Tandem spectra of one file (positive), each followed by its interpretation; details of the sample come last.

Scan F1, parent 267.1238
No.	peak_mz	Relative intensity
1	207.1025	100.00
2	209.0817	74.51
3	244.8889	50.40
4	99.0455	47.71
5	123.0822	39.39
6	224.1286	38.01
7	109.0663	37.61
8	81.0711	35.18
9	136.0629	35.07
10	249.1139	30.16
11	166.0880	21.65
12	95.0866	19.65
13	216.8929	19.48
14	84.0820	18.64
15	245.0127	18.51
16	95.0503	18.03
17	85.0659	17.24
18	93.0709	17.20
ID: Losses from the precursor: H2O to 249.1139, C2H4O2 to 207.1025. Formula: undetermined. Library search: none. RT = 69 s

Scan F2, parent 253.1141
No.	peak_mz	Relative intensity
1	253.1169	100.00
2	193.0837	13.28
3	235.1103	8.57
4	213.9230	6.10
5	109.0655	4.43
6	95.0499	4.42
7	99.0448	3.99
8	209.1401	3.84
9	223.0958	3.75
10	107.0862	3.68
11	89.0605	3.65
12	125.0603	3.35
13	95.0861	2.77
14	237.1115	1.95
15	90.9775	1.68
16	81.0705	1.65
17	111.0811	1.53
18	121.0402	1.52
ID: Formula: undetermined. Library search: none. RT = 72 s

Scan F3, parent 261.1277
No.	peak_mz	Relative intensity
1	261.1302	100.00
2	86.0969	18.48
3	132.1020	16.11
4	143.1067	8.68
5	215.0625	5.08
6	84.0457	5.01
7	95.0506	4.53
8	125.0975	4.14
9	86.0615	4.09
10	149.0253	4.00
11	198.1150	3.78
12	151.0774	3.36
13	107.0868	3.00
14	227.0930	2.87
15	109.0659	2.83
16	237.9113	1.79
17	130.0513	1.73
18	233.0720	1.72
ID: Small ions: 132.1020 C6H14NO2+, 86.0969 C5H12N+. Possible markers: 86.0969 (leucine or isoleucine immonium). Formula: undetermined. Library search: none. RT = 72 s

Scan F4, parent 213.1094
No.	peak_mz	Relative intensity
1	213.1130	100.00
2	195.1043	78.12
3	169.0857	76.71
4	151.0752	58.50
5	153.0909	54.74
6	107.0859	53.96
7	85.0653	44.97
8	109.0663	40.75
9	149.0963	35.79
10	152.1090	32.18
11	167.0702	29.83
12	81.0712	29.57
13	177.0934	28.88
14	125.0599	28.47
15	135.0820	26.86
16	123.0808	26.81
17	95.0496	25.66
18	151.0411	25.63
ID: Small ions: 85.0653 C5H9O+. Formula: undetermined. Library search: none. RT = 72 s

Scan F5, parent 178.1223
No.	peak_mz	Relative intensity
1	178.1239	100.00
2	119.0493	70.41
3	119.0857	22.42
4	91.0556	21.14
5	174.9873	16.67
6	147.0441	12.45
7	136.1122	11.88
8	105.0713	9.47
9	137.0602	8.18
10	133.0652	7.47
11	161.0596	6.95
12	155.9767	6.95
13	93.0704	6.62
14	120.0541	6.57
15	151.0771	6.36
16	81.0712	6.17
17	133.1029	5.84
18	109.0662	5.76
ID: Likely formula C11H15NO ([M+H]+, ion C11H16NO+). This scan alone may not settle the call. (p = 0.88). RT = 73 s.
Fragment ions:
  178.1239 C11H16NO+ precursor
  136.1122 C9H14N+ loss of C2H2O
  133.0652 C9H9O+ loss of C2H7N
  119.0857 C9H11+ loss of C2H5NO
  119.0493 C8H7O+ loss of C3H9N
  93.0704 C7H9+ loss of C4H7NO

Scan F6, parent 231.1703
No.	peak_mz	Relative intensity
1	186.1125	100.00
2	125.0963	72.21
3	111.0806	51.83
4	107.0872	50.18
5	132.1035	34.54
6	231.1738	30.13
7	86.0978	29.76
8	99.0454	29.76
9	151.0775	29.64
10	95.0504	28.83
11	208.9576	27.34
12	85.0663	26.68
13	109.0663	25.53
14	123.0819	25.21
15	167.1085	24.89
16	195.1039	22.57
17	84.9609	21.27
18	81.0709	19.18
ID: Composition C11H23N2O3+; not identified further. This scan alone may not settle the call. RT = 73 s

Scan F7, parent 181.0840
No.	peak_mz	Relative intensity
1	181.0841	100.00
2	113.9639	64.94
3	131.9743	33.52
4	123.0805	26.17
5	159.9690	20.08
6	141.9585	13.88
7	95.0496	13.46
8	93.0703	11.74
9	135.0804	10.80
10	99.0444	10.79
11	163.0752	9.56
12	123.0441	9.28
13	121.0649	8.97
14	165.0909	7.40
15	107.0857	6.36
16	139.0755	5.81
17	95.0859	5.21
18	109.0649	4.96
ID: Tentative composition C8H14NaO3+. The call may need more than this one scan. RT = 74 s

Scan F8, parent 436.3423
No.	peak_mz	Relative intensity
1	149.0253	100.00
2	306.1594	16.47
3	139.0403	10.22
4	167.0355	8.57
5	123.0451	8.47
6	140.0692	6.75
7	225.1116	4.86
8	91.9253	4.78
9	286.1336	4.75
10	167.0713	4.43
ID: Tentative composition C26H46NO4+. This scan alone may not settle the call. RT = 74 s

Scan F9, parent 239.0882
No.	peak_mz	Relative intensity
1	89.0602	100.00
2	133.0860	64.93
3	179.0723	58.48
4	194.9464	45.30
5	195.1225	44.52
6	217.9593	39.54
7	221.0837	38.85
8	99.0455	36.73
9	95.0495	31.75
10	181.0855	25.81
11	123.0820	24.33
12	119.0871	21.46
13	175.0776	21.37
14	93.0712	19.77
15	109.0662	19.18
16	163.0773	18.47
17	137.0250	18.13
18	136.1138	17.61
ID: Small ions: 133.0860 C6H13O3+, 95.0495 C6H7O+, 89.0602 C4H9O2+. Possible markers: 133.0860 (polyethylene glycol unit), 89.0602 (polyethylene glycol unit). Formula: undetermined. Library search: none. RT = 76 s

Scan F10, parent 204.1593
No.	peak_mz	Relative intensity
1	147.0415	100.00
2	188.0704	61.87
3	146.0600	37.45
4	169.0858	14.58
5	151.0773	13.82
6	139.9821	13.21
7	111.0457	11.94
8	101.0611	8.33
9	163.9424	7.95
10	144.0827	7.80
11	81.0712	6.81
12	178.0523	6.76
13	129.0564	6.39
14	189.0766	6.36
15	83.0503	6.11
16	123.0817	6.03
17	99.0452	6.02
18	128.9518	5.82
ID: Composition C10H22NO3+; not identified further. This scan alone may not settle the call. Some main peaks are unassigned, so the spectrum may be mixed. RT = 76 s

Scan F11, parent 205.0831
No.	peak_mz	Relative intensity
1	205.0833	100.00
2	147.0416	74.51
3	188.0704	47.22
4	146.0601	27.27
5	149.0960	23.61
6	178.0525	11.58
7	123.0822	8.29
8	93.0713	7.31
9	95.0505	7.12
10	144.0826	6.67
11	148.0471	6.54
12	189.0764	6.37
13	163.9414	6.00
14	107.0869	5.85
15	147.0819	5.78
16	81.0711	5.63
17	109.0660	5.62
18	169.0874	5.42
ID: Likely formula C10H14O3 ([M+Na]+, ion C10H14NaO3+). Another ion of the same compound would help confirm this. (p = 0.79). RT = 77 s.
Fragment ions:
  205.0833 C10H14NaO3+ precursor
  147.0416 C7H8NaO2+ loss of C3H6O

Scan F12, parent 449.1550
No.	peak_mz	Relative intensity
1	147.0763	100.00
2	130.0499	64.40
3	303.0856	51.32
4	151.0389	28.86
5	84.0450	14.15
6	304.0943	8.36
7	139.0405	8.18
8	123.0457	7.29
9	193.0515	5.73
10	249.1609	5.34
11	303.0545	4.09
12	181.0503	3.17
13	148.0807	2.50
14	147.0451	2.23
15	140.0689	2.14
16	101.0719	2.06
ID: Likely formula C21H24N2O9 ([M+H]+, ion C21H25N2O9+). (p = 0.88). RT = 78 s.
Chance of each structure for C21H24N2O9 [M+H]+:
  NC(=O)CCC(NCc1c(O)cc(O)c2c1OC(c1ccc(O)c(O)c1)C(O)C2)C(=O)O (in silico) (0.15)
  something else (0.85)
Fragment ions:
  303.0856 C16H15O6+ loss of C5H10N2O3
  249.1609 C14H21N2O2+ loss of C7H4O7
  151.0389 C8H7O3+
  147.0763 C5H11N2O3+
  130.0499 C5H8NO3+
  84.0450 C4H6NO+

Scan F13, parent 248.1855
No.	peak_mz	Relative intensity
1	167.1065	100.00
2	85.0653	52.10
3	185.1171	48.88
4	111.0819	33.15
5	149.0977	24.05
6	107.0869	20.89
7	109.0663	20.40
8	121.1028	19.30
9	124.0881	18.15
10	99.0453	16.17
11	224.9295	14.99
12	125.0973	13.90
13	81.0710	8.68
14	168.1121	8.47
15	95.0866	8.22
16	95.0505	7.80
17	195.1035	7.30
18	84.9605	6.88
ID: Likely formula C12H22O4 ([M+NH4]+, ion C12H26NO4+). (p = 0.82). RT = 78 s.
Fragment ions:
  185.1171 C10H17O3+ loss of C2H9NO
  167.1065 C10H15O2+ loss of C2H11NO2
  95.0866 C7H11+ loss of C5H15NO4
  85.0653 C5H9O+ loss of C7H17NO3

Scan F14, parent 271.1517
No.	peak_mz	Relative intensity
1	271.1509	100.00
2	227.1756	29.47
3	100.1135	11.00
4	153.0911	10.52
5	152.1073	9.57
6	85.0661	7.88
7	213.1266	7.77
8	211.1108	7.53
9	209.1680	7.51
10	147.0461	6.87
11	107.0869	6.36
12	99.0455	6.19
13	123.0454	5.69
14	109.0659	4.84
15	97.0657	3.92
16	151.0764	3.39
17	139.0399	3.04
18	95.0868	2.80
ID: Small ions: 152.1073 C9H14NO+. Formula: undetermined. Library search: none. RT = 79 s

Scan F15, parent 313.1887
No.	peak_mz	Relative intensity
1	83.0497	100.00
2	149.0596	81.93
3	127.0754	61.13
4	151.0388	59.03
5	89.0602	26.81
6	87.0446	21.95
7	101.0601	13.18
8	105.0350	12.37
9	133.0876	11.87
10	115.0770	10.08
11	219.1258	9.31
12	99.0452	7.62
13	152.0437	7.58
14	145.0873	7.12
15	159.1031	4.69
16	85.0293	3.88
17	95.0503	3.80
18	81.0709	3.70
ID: Small ions: 127.0754 C7H11O2+, 101.0601 C5H9O2+, 89.0602 C4H9O2+, 87.0446 C4H7O2+, 83.0497 C5H7O+. Possible markers: 89.0602 (polyethylene glycol unit). Formula: undetermined. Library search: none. RT = 82 s

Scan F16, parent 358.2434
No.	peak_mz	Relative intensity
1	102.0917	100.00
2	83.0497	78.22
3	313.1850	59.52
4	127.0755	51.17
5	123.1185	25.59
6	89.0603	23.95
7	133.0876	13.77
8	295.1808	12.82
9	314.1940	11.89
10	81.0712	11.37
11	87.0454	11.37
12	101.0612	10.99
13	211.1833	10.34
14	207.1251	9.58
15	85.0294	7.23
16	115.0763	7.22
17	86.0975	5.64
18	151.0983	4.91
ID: Tentative composition C15H36NO8+. This scan alone may not settle the call. (p = 0.83). RT = 84 s.
Fragment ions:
  313.1850 C13H29O8+ loss of C2H7N
  127.0755 C7H11O2+
  115.0763 C6H11O2+
  89.0603 C4H9O2+
  85.0294 C4H5O2+
  83.0497 C5H7O+

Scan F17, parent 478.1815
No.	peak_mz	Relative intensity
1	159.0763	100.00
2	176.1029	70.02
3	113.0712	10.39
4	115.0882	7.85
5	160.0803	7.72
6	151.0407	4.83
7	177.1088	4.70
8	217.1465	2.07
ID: Small ions: 159.0763 C6H11N2O3+, 113.0712 C5H9N2O+. Formula: undetermined. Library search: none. RT = 84 s

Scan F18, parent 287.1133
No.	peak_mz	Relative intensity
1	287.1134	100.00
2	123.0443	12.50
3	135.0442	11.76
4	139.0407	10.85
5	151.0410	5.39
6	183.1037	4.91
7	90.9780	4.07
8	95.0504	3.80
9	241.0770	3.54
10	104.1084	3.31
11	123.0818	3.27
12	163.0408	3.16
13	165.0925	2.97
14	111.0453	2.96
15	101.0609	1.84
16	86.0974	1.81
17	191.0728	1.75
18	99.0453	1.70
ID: Small ions: 123.0443 C7H7O2+. Formula: undetermined. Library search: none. RT = 85 s

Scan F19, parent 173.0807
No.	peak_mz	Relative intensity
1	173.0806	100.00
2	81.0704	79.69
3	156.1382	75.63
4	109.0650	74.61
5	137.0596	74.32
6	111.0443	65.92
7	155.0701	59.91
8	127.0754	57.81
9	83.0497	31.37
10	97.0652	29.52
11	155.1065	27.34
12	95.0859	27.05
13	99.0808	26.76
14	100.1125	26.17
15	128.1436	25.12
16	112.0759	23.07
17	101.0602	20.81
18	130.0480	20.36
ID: Likely formula C8H12O4 ([M+H]+, ion C8H13O4+). (p = 0.76). RT = 86 s.
Fragment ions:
  173.0806 C8H13O4+ precursor
  155.0701 C8H11O3+ loss of H2O
  137.0596 C8H9O2+ loss of 2 H2O
  127.0754 C7H11O2+ loss of CH2O2
  111.0443 C6H7O2+ loss of C2H6O2
  109.0650 C7H9O+ loss of CH2O2 + H2O
  101.0602 C5H9O2+ loss of C3H4O2
  99.0808 C6H11O+ loss of C2H2O3
  97.0652 C6H9O+ loss of C2H4O3
  95.0859 C7H11+ loss of CH2O4
  83.0497 C5H7O+ loss of C3H6O3
  81.0704 C6H9+ loss of C2H4O4

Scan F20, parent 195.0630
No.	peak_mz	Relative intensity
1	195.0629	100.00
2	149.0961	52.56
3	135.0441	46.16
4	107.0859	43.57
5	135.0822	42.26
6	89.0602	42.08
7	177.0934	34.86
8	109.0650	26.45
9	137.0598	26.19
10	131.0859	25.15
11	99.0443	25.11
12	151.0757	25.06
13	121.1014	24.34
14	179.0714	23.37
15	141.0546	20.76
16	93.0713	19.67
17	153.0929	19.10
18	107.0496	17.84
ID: Composition C8H12NaO4+; not identified further. Another ion of the same compound would help confirm this. RT = 88 s

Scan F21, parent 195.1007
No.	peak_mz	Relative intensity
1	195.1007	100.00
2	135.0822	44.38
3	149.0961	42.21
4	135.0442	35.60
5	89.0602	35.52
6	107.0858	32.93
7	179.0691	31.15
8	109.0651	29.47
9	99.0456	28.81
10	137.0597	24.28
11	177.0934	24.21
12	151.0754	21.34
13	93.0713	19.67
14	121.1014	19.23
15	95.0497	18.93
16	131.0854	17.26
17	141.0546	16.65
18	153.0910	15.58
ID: Likely formula C11H14O3 ([M+H]+, ion C11H15O3+). RT = 89 s

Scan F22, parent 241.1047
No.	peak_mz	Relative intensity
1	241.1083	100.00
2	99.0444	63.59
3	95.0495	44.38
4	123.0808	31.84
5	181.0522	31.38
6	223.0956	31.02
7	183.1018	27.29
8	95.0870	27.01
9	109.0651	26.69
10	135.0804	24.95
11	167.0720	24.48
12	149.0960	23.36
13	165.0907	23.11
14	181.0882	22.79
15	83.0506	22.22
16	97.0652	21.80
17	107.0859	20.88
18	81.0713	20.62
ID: Tentative composition C12H17O5+. RT = 89 s

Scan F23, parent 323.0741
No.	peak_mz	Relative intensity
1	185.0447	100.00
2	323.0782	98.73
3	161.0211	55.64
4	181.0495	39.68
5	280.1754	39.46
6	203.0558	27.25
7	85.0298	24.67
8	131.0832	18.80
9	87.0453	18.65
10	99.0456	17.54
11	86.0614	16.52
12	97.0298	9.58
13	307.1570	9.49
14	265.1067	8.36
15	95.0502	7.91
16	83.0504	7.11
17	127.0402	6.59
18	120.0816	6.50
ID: Losses from the precursor: C6H10O5 to 161.0211. Small ions: 120.0816 C8H10N+. Formula: undetermined. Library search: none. RT = 90 s

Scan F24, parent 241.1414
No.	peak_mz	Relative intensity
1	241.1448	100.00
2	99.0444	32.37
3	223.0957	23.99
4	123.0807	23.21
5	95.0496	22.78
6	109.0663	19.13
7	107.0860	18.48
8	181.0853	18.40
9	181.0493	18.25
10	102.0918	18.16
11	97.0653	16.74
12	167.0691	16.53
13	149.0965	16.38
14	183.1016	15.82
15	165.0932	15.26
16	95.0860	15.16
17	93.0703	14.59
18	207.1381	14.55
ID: Small ions: 102.0918 C5H12NO+. Formula: undetermined. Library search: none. RT = 91 s

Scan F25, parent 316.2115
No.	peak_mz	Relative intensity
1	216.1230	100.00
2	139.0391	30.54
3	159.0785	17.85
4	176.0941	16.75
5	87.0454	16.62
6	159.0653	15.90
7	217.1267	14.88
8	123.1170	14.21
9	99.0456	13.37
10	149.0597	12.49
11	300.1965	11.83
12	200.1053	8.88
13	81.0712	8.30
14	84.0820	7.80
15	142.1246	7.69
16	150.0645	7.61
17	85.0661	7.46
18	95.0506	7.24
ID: Small ions: 123.1170 C9H15+. Formula: undetermined. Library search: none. RT = 91 s

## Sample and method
Source given for the study: environmental samples
Acquired on: Q Exactive
Preparation in this study: Surfaces swabbed with prewashed 50% ethanol swabs; extracts analyzed by LC-MS/MS on a Q Exactive in data-dependent mode.
Material: surface swab
Setting: roommates apartment
Extract: 50% ethanol swab
Data set: MS Human Habitat Group 4
Keywords: Room, floor, furniture, environment
Accession: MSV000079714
